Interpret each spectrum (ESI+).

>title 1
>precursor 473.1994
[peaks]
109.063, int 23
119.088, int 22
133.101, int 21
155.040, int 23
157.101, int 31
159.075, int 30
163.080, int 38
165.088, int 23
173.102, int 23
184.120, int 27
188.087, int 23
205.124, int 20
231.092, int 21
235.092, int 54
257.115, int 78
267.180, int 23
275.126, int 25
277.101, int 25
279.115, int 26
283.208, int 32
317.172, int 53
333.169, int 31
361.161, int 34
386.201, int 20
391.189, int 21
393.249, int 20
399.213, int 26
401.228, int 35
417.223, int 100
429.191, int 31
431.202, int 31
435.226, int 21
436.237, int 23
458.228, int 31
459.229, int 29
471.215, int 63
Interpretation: Tentative composition C20H34NaO11+. The call may need more than this one scan. RT = 3.1 min

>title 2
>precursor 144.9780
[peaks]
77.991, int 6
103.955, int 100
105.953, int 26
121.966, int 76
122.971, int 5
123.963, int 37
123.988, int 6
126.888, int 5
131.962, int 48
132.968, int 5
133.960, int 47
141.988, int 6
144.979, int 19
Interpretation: Reads as inorganic or metal-containing ion. RT = 10.7 min

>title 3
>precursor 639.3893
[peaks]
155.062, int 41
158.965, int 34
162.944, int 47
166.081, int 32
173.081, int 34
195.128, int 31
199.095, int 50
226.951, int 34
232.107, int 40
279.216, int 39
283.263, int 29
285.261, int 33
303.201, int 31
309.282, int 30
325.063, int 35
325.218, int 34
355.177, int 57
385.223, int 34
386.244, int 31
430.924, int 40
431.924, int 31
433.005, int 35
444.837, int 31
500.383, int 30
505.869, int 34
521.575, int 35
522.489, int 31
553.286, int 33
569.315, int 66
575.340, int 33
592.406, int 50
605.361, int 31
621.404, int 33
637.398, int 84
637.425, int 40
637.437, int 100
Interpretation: Tentative composition C36H56NaO8+. A better scan would help confirm this. RT = 11.0 min

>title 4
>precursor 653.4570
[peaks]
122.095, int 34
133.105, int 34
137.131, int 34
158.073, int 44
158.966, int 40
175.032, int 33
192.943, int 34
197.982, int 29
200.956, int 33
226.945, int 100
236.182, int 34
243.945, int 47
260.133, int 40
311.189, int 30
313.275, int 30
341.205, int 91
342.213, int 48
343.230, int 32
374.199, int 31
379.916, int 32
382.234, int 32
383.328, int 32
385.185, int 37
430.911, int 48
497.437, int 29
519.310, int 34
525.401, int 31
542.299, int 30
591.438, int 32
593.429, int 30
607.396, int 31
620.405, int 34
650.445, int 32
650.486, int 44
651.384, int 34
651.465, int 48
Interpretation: Tentative composition C39H66KO5+. Another ion of the same compound would help confirm this. Much of the strong signal is not assigned to this ion. RT = 11.4 min

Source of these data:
Sample origin: Cyanobacteria
MS platform: maXis
Study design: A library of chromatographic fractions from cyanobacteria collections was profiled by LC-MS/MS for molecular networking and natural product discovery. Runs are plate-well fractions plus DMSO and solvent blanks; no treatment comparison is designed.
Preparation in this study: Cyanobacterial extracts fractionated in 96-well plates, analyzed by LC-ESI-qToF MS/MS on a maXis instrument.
Sample: method: LC-ESI-qToF MS/MS, maXis
Title: Cyanobacteria
MassIVE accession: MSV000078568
